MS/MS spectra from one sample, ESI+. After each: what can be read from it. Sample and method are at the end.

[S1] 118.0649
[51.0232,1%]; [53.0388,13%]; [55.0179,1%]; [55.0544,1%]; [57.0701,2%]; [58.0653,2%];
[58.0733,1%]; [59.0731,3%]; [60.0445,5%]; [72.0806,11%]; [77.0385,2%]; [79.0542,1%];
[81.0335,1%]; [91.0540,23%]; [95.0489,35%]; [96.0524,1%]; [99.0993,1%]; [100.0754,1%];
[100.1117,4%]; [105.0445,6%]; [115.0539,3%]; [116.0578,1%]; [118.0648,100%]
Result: Ion formula C8H8N+; adduct and structure open. This scan alone may not settle the call. It comes off at 288 s.

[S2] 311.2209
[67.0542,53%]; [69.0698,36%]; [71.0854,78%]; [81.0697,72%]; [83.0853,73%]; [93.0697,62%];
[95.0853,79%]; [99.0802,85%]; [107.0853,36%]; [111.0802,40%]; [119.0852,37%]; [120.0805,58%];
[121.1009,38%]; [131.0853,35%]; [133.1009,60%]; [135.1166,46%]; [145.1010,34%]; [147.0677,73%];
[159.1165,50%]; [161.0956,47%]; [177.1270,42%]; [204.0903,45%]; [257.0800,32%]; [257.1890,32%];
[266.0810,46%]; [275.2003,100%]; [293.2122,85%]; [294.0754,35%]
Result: Losses from the precursor: 2 H2O to 275.2003, 3 H2O to 257.1890. Low-mass fragments fit 135.1166 C10H15+, 133.1009 C10H13+, 121.1009 C9H13+, 120.0805 C8H10N+, 119.0852 C9H11+, 111.0802 C7H11O+, 107.0853 C8H11+, 99.0802 C6H11O+, 95.0853 C7H11+, 93.0697 C7H9+, 83.0853 C6H11+, 81.0697 C6H9+, 71.0854 C5H11+, 69.0698 C5H9+, 67.0542 C5H7+. It comes off at 288 s.

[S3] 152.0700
[55.0180,2%]; [67.0542,4%]; [79.0541,5%] C6H7+ (loss of C2H3NO2); [81.0697,6%] C6H9+ (loss of C2HNO2); [83.0490,3%]; [88.0041,2%];
[88.0229,2%]; [91.0540,3%]; [93.0697,6%] C7H9+ (loss of CHNO2); [95.0490,3%]; [95.0853,4%]; [105.0697,6%];
[107.0490,3%]; [107.0853,11%]; [109.0646,3%]; [109.1010,5%]; [110.0598,100%] C6H8NO+ (loss of C2H2O); [111.0200,4%];
[111.0439,8%] C6H7O2+ (loss of C2H3N); [111.0631,4%]; [111.0801,7%]; [115.0387,2%]; [123.0802,3%]; [125.0958,4%];
[133.1009,5%]; [135.0438,4%]; [135.0802,5%]; [152.0699,11%] C8H10NO2+ precursor
Result: [M+H]+ of C8H9NO2; best candidate, uncertain: Acetaminophen, CC(=O)Nc1ccc(O)cc1. It comes off at 289 s.
Ranked candidates for C8H9NO2 [M+H]+: Acetaminophen, CC(=O)Nc1ccc(O)cc1: 50%; 3-Acetamidophenol, CC(=O)Nc1cccc(O)c1: 13%; N-(6-oxocyclohexa-1,4-dien-1-yl)acetamide, CC(=O)NC1=CCC=CC1=O: 3%; none of these: 34%

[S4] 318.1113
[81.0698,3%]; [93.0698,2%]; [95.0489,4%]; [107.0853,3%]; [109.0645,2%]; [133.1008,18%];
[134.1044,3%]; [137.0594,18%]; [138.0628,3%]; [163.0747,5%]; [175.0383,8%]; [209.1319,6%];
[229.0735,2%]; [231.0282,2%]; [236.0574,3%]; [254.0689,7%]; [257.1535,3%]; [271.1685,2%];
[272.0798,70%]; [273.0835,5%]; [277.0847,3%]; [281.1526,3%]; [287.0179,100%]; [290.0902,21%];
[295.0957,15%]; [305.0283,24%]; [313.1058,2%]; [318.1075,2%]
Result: Low-mass fragments fit 137.0594 C8H9O2+, 133.1008 C10H13+. It comes off at 289 s.

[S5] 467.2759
[69.0699,2%] C5H9+; [81.0698,2%] C6H9+; [83.0489,2%] C5H7O+; [85.0645,2%] C5H9O+; [93.0698,1%] C7H9+; [95.0853,2%] C7H11+;
[107.0854,2%] C8H11+; [109.1010,2%] C8H13+; [113.0594,1%] C6H9O2+; [121.1009,2%] C9H13+; [135.1167,1%] C10H15+; [145.1010,1%] C11H13+;
[149.1323,1%] C11H17+; [163.0736,1%]; [165.0901,1%] C10H13O2+; [207.1163,1%] C16H15+; [247.1471,2%] C19H19+; [265.1583,3%] C19H21O+;
[266.1623,1%]; [283.1687,5%] C19H23O2+; [284.1721,1%]; [311.2000,1%] C21H27O2+; [407.2562,2%] C27H35O3+ (loss of H5NaO2); [425.2676,2%] C27H37O4+ (loss of H3NaO);
[426.1370,3%]; [426.2692,1%]; [444.1490,2%]; [467.2747,100%] C27H40NaO5+ precursor
Result: Best ion formula, uncertain: C27H40NaO5+. This ion alone may not settle the call. It comes off at 290 s.

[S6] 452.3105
[69.0698,5%] C5H9+; [70.0650,23%] C4H8N+; [81.0696,1%]; [83.0855,1%]; [95.0853,3%]; [100.1118,100%] C6H14N+;
[101.1151,3%]; [113.0958,1%]; [123.1166,1%]; [128.1065,1%]; [179.0850,1%]; [184.1327,39%] C10H18NO2+;
[185.1362,3%]; [193.1007,3%]; [205.1003,2%]; [212.1275,51%] C11H18NO3+; [213.1309,4%]; [224.1636,1%];
[231.1163,3%]; [233.1317,3%]; [249.1264,1%]; [297.2162,2%]; [325.2112,3%]; [452.3107,12%] C24H42N3O5+ precursor
Result: C24H42N3O5+; most likely C24H41N3O5 as [M+H]+. No structure assigned. Likely class: Peptidomimetics. It comes off at 290 s.

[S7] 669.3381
[177.0880,8%]; [185.0404,2%]; [185.0552,4%]; [207.0986,10%]; [217.0804,12%]; [249.1064,9%] C8H14N6NaO2+;
[261.1064,15%] C9H14N6NaO2+; [263.1223,7%]; [283.1497,3%]; [293.1326,100%]; [294.1352,6%]; [307.1478,2%];
[337.1586,51%]; [338.1621,3%]; [369.1845,17%]; [413.2115,2%]; [427.2805,3%]; [445.2909,10%];
[489.2809,7%]; [507.2917,20%]; [508.2939,3%]; [575.2762,9%]; [607.3018,45%] C22H40N12NaO7+ (loss of C2H6O2); [608.3036,7%];
[639.3281,24%] C23H44N12NaO8+ (loss of CH2O); [640.3287,5%]; [651.3332,4%]; [669.3380,24%] C24H46N12NaO9+ precursor
Result: Best ion formula, uncertain: C24H46N12NaO9+. It comes off at 290 s.
Ranked candidates for C24H46N12O9 [M+Na]+: COCN(COC)c1nc(NCOCNc2nc(N(COC)COC)nc(N(COC)COC)n2)nc(N(COC)COC)n1: 18%; none of these: 82%

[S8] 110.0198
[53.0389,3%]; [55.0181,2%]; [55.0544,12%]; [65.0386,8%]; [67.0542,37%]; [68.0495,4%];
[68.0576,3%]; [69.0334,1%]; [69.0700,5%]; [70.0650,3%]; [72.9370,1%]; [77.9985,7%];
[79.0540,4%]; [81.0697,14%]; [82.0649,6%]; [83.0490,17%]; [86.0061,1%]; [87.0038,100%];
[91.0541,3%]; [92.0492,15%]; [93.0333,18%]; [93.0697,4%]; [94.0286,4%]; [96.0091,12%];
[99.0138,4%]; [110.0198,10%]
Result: Low-mass fragments fit 65.0386 C5H5+. It comes off at 291 s.

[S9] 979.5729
[393.2388,2%]; [465.2597,3%]; [483.2703,94%] C27H40NaO6+; [484.2741,14%]; [485.2820,1%]; [499.2637,4%];
[500.2683,3%]; [501.2808,100%] C27H42NaO7+; [502.2841,14%]; [503.2923,1%]; [524.2980,3%]; [542.3073,3%]
Result: C54H84NaO14+; most likely C27H42O7 as [2M+Na]+. No structure assigned. This ion alone may not settle the call. It comes off at 291 s.

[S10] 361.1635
[67.0542,1%]; [81.0697,1%]; [93.0697,1%]; [95.0489,4%] C6H7O+; [95.0853,3%]; [107.0852,2%];
[109.0645,1%]; [109.1010,4%] C8H13+; [119.0854,2%]; [123.0437,100%] C7H7O2+; [123.0797,2%]; [124.0471,4%];
[135.0801,2%]; [137.0595,7%] C8H9O2+; [137.0958,5%] C9H13O+; [145.0644,1%]; [147.0802,2%]; [163.0749,7%] C10H11O2+;
[164.0784,1%]; [165.0906,48%] C10H13O2+; [166.0940,3%]; [183.1016,1%]; [197.0804,12%] C10H13O4+; [361.1620,29%] C20H25O6+ precursor
Result: C20H25O6+; most likely C20H24O6 as [M+H]+. No structure assigned. It comes off at 291 s.
Ranked candidates for C20H24O6 [M+H]+: CCCc1c(OCCCCc2cccc(O)c2O)ccc(C(=O)O)c1O: 14%; none of these: 86%

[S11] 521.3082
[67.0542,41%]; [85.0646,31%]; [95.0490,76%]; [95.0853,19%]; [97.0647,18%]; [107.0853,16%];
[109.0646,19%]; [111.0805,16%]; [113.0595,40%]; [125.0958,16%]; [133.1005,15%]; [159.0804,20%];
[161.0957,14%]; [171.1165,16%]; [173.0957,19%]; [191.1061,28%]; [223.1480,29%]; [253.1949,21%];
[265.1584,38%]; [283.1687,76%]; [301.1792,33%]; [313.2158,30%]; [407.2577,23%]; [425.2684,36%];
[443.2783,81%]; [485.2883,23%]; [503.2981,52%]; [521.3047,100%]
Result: Losses from the precursor: H2O to 503.2981, 2 H2O to 485.2883. Candidate ion formulas, none certain: C29H45O8+ (score 0.89, explains 100%). If C29H45O8+: fragments: 503.2981 C29H43O7+, 485.2883 C29H41O6+, 443.2783 C27H39O5+, 425.2684 C27H37O4+, 407.2577 C27H35O3+, 313.2158 C21H29O2+, 301.1792 C19H25O3+, 283.1687 C19H23O2+, 265.1584 C19H21O+, 253.1949 C19H25+, 223.1480 C17H19+, 191.1061 C12H15O2+, 173.0957 C12H13O+, 171.1165 C13H15+, 161.0957 C11H13O+, 159.0804 C11H11O+, 133.1005 C10H13+, 125.0958 C8H13O+, 113.0595 C6H9O2+, 111.0805 C7H11O+, 109.0646 C7H9O+, 107.0853 C8H11+, 97.0647 C6H9O+, 95.0853 C7H11+, 95.0490 C6H7O+, 85.0646 C5H9O+, 67.0542 C5H7+. It comes off at 292 s.

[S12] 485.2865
[69.0698,2%] C5H9+; [81.0697,3%] C6H9+; [85.0647,4%] C5H9O+; [95.0491,2%] C6H7O+; [95.0853,10%] C7H11+; [97.0646,3%] C6H9O+;
[107.0852,3%] C8H11+; [109.1011,3%] C8H13+; [111.0801,2%] C7H11O+; [113.0594,3%] C6H9O2+; [113.0958,11%] C7H13O+; [119.0850,2%] C9H11+;
[121.1008,2%] C9H13+; [123.1165,2%] C9H15+; [133.1010,2%] C10H13+; [163.0748,3%] C10H11O2+; [223.1483,2%] C17H19+; [265.1582,3%] C19H21O+;
[283.1685,5%] C19H23O2+; [311.1989,3%] C21H27O2+; [329.2103,3%] C21H29O3+; [389.2474,3%] C27H33O2+ (loss of H9NaO4); [407.2570,7%] C27H35O3+ (loss of H7NaO3); [409.2725,4%] C27H37O3+ (loss of H5NaO3);
[425.2672,6%] C27H37O4+ (loss of H5NaO2); [445.2937,7%] C27H41O5+ (loss of HNaO); [467.2760,6%] C27H40NaO5+ (loss of H2O); [485.2862,100%] C27H42NaO6+ precursor
Result: C27H42NaO6+; most likely C27H42O6 as [M+Na]+. No structure assigned. This scan alone may not settle the call. It comes off at 293 s.

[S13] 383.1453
[55.0544,1%] C4H7+; [67.0542,1%] C5H7+; [69.0700,1%] C5H9+; [81.0697,1%] C6H9+; [83.0853,1%] C6H11+; [93.0698,1%] C7H9+;
[95.0852,1%] C7H11+; [107.0854,2%] C8H11+; [109.0646,1%] C7H9O+; [109.1009,1%] C8H13+; [133.1012,1%] C10H13+; [135.0802,3%] C9H11O+;
[136.0836,2%]; [153.0907,1%] C9H13O2+; [154.0497,1%]; [163.0749,10%] C10H11O2+; [164.0784,9%]; [165.0784,1%];
[181.0854,1%] C10H13O3+; [185.0571,2%] C10H10NaO2+; [186.0604,1%]; [187.0730,3%] C10H12NaO2+; [198.1122,4%]; [219.0622,5%] C10H12NaO4+;
[220.0657,5%]; [221.0680,1%]; [226.1069,1%]; [383.1457,100%] C20H24NaO6+ precursor
Result: C20H24NaO6+; most likely C20H24O6 as [M+Na]+. No structure assigned. It comes off at 293 s.

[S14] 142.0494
[55.0180,6%] C3H3O+ (loss of C3H5NO2); [55.0544,4%] C4H7+ (loss of C2HNO3); [70.0652,10%] C4H8N+ (loss of C2O3); [71.0491,5%] C4H7O+ (loss of C2HNO2); [72.0442,4%] C3H6NO+ (loss of C3H2O2); [72.0807,8%];
[81.0698,5%]; [83.0854,5%]; [84.0806,4%]; [85.0646,3%]; [95.0853,5%]; [96.0441,5%] C5H6NO+ (loss of CH2O2);
[96.0804,4%]; [97.0282,14%] C5H5O2+ (loss of CH3NO); [97.0646,11%]; [97.0755,7%]; [97.1010,5%]; [98.0961,5%];
[100.0391,18%] C4H6NO2+ (loss of C2H2O); [100.1119,11%]; [112.0992,6%]; [114.1150,9%]; [115.0387,18%] C5H7O3+ (loss of HCN); [120.0232,9%];
[124.0391,8%] C6H6NO2+ (loss of H2O); [125.0231,31%] C6H5O3+ (loss of NH3); [125.0595,3%]; [142.0496,100%] C6H8NO3+ precursor
Result: C6H8NO3+; most likely C6H7NO3 as [M+H]+. No structure assigned. This scan alone may not settle the call. It comes off at 293 s.
Ranked candidates for C6H7NO3 [M+H]+: azepane-2,4,5-trione, O=C1CC(=O)C(=O)CCN1: 5%; 4-acetyl-3-hydroxy-1,2-dihydropyrrol-5-one, CC(=O)C1=C(O)CNC1=O: 3%; 4-hydroxy-6-oxo-2,3-dihydro-1H-pyridine-5-carbaldehyde, O=CC1=C(O)CCNC1=O: 3%; 3-acetyl-4-hydroxy-1,2-dihydropyrrol-5-one, CC(=O)C1=C(O)C(=O)NC1: 3%; none of these: 86%

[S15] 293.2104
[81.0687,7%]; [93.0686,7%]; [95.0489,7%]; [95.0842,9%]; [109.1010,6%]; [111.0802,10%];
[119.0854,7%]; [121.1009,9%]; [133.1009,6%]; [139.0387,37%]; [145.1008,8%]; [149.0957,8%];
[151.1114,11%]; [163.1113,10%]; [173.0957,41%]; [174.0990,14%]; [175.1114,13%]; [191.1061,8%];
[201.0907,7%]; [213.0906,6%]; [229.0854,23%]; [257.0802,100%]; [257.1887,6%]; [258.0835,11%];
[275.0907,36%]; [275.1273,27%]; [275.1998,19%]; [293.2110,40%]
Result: Ion formula C18H29O3+; adduct and structure open. Much of the strong signal is not assigned to this ion. It comes off at 294 s.

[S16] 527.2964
[81.0697,2%] C6H9+; [95.0854,3%] C7H11+; [107.0853,1%]; [109.1011,1%]; [113.0958,2%] C7H13O+; [121.0648,1%];
[121.1011,1%]; [123.1166,1%]; [135.0803,1%]; [151.0729,1%]; [173.0955,1%]; [177.0884,1%];
[263.1421,2%] C19H19O+; [264.1505,1%]; [281.1521,1%]; [291.1729,2%]; [309.1844,1%]; [339.1930,1%];
[405.2404,5%]; [449.2650,3%] C27H38NaO4+ (loss of C2H6O3); [465.3172,1%]; [467.2739,1%]; [485.2863,11%] C27H42NaO6+ (loss of C2H2O); [486.2891,6%];
[487.2972,1%]; [509.2866,35%] C29H42NaO6+ (loss of H2O); [510.2906,5%]; [527.2983,100%] C29H44NaO7+ precursor
Result: C29H44NaO7+; most likely C29H44O7 as [M+Na]+. No structure assigned. It comes off at 295 s.

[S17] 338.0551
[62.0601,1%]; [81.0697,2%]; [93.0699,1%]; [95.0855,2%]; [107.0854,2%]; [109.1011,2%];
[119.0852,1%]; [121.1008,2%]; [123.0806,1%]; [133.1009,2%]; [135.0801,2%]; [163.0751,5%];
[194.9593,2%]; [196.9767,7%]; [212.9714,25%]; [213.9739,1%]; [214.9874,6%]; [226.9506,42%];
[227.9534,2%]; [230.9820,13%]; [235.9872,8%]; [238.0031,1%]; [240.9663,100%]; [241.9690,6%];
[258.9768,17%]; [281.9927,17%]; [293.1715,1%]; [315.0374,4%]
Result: Likely inorganic or metal-containing ion. It comes off at 295 s.

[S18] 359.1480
[81.0697,2%]; [93.0697,2%]; [107.0853,8%] C8H11+; [109.0646,3%]; [117.0696,2%]; [121.0644,3%];
[123.0438,1%]; [135.0801,23%] C9H11O+; [136.0837,1%]; [137.0594,28%] C8H9O2+; [138.0630,1%]; [145.0645,2%];
[163.0749,100%] C10H11O2+; [164.0783,6%]; [177.0883,1%]; [179.0693,1%]; [197.0804,25%] C10H13O4+; [198.0837,1%];
[272.0798,1%]; [359.1483,2%] C20H23O6+ precursor
Result: C20H23O6+; most likely C20H22O6 as [M+H]+. No structure assigned. It comes off at 295 s.

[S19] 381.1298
[93.0695,1%]; [107.0853,7%] C8H11+; [117.0695,1%]; [121.0648,2%]; [135.0801,24%] C9H11O+; [136.0838,1%];
[137.0593,1%]; [145.0644,1%]; [163.0749,100%] C10H11O2+; [164.0784,6%]; [185.0569,21%] C10H10NaO2+; [186.0607,1%];
[198.1122,1%]; [201.0519,2%]; [203.0675,6%] C10H12NaO3+; [219.0622,55%] C10H12NaO4+; [220.0655,3%]; [249.1236,1%];
[260.0885,2%]; [381.1297,61%] C20H22NaO6+ precursor
Result: Best ion formula, uncertain: C20H22NaO6+. It comes off at 295 s.

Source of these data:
Source: Alternaria
Acquired on: Q Exactive
Study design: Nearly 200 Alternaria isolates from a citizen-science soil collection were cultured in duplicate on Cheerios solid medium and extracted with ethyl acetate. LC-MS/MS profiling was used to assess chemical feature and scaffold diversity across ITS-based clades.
Time: 3 weeks
Extract: ethyl acetate
Method: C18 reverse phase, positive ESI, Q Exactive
Material: fungal culture extract
Dataset: Chemical and Genetic Fungal Diversity
Keywords: LCMS, ALTERNARIA
MassIVE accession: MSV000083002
